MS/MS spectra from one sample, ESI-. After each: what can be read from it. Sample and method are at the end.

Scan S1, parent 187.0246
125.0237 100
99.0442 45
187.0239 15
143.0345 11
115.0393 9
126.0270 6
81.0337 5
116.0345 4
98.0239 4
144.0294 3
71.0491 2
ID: Best ion formula, uncertain: C7H7O6-. This spectrum alone may not be enough to confirm it. Collision energy 27.5.
Possible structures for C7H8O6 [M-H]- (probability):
  Homoaconitic acid, O=C(O)C=C(CCC(=O)O)C(=O)O, p=0.22
  but-2-ene-1,2,3-tricarboxylic acid, CC(C(=O)O)=C(CC(=O)O)C(=O)O, p=0.08
  something else, p=0.70
Annotated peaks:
  81.0337 C5H5O-
  115.0393 C5H7O3- (loss of C2O3)
  125.0237 C6H5O3- (loss of CH2O3)
  143.0345 C6H7O4- (loss of CO2)
  187.0239 C7H7O6- (precursor)

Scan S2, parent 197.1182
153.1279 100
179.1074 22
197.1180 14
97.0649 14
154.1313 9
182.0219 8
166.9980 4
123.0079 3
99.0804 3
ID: Losses from the precursor: H2O to 179.1074, CO2 to 153.1279. Collision energy 27.5.

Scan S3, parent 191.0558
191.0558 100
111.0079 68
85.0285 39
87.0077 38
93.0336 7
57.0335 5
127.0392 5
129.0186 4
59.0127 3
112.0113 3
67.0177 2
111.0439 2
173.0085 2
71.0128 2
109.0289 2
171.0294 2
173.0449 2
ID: Best ion formula, uncertain: C7H11O6-. This spectrum alone may not be enough to confirm it. Collision energy 27.5.

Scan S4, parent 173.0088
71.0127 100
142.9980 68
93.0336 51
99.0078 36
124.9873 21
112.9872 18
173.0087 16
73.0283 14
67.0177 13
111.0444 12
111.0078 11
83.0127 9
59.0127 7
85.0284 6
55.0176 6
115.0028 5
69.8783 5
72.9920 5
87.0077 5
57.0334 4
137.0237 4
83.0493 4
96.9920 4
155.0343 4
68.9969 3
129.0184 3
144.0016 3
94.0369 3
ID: The ion is C6H5O6-. Collision energy 27.5.

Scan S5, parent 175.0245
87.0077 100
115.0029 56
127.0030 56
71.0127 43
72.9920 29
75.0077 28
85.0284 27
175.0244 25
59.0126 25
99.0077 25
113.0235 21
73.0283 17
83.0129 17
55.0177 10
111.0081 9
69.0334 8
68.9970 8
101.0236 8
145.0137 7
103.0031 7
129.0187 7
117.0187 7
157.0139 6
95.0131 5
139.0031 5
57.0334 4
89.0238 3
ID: Best ion formula, uncertain: C6H7O6-. Collision energy 27.5.

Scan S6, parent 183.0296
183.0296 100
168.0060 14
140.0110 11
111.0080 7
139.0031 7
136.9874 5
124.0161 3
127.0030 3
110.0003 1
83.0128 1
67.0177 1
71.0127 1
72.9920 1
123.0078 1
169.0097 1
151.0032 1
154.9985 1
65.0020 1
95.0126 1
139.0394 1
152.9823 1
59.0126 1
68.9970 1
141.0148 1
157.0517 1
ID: [M-H]- of C8H8O5; best candidate, uncertain: Methylgallate, COC(=O)c1cc(O)c(O)c(O)c1. Class: Benzene and substituted derivatives. Collision energy 27.5.
Possible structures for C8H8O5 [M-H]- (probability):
  Methylgallate, COC(=O)c1cc(O)c(O)c(O)c1, p=0.58
  dimethyl furandicarboxylate, COC(=O)c1ccc(C(=O)OC)o1, p=0.04
  dimethyl furan-2,4-dicarboxylate, COC(=O)c1coc(C(=O)OC)c1, p=0.04
  something else, p=0.34
Annotated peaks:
  111.0080 C5H3O3- (loss of C3H4O2)
  124.0161 C6H4O3-•
  127.0030 C5H3O4- (loss of C3H4O)
  139.0394 C7H7O3- (loss of CO2)
  140.0110 C6H4O4-•
  168.0060 C7H4O5-•
  183.0296 C8H7O5- (precursor)

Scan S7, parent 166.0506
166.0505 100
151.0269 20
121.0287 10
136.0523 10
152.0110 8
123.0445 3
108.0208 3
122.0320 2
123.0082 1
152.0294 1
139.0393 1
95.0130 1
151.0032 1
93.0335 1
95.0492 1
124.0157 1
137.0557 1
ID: Losses from the precursor: HNCO to 123.0445, CH3NO to 121.0287. Low-mass fragments fit 108.0208 C4H2N3O-. Collision energy 27.5.

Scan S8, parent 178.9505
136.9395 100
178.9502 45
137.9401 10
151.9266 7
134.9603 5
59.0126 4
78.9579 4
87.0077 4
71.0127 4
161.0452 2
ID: Reads as inorganic or metal-containing ion. Collision energy 27.5.

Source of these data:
Study organism: Vernicia fordii
Mass spectrometer: Q Exactive
Study: Reference metabolome of Vernicia fordii, several tissues, redundant spectra removed
